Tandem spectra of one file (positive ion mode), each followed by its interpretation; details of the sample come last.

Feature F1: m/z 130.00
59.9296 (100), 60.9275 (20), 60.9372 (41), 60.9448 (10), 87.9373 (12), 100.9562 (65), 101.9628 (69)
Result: Likely inorganic or metal-containing ion. RT 1144 s.

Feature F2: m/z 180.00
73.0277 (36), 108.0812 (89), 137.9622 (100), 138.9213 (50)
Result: Likely inorganic or metal-containing ion. A better scan would help confirm this. RT 1144 s.

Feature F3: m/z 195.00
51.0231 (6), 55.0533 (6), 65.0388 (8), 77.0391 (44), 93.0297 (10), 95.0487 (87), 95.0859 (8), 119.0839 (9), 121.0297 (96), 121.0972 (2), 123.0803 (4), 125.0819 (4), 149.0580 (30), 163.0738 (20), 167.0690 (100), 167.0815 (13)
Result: No confident formula. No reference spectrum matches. RT 1144 s.

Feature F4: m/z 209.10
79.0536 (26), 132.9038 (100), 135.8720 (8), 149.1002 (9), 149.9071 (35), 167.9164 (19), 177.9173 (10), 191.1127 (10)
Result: Likely inorganic or metal-containing ion. RT 1144 s.

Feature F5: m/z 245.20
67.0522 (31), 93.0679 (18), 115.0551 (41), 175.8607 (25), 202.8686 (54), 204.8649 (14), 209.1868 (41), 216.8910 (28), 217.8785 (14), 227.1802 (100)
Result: Likely inorganic or metal-containing ion. A better scan would help confirm this. RT 1144 s.

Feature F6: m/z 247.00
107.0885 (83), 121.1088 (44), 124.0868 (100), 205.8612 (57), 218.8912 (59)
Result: Likely inorganic or metal-containing ion. A better scan would help confirm this. RT 1144 s.

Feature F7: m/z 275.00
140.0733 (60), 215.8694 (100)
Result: Likely inorganic or metal-containing ion. A better scan would help confirm this. RT 1145 s.

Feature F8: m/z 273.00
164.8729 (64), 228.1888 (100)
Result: Likely inorganic or metal-containing ion. A better scan would help confirm this. RT 1145 s.

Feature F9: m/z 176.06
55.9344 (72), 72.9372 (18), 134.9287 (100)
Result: Likely inorganic or metal-containing ion. A better scan would help confirm this. RT 1145 s.

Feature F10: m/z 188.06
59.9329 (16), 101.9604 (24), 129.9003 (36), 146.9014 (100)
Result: Likely inorganic or metal-containing ion. A better scan would help confirm this. RT 1145 s.

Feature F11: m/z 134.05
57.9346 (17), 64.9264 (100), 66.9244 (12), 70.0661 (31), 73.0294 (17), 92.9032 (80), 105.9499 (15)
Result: Likely inorganic or metal-containing ion. RT 1145 s.

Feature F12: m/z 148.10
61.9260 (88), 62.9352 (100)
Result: Likely inorganic or metal-containing ion. A better scan would help confirm this. RT 1146 s.

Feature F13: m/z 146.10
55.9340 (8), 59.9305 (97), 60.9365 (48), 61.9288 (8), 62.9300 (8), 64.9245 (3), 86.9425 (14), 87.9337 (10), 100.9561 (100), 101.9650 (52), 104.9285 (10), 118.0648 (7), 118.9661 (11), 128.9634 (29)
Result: Likely inorganic or metal-containing ion. RT 1146 s.

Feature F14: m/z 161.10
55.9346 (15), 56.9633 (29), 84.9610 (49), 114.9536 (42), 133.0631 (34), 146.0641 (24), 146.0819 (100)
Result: Likely inorganic or metal-containing ion. A better scan would help confirm this. RT 1146 s.

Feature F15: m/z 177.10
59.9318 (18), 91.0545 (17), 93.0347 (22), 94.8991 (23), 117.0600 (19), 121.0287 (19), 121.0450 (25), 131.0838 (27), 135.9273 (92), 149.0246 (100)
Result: Likely inorganic or metal-containing ion. A better scan would help confirm this. RT 1146 s.

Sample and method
Species: Mus musculus
Acquired on: ABI Sciex 5600 TripleTOF
Study design: Mouse serum tryptophan metabolites were measured to test whether their levels depend on AHR and CYP1A1 expression. Serum from wild type, Ahr heterozygous and Ahr knockout mice on chow was compared, and wild type mice with or without PCB126 exposure were also compared.
Material: serum
Genotype: Ahr heterozygous (Ahr+/-)
Treatment: none (chow diet)
Run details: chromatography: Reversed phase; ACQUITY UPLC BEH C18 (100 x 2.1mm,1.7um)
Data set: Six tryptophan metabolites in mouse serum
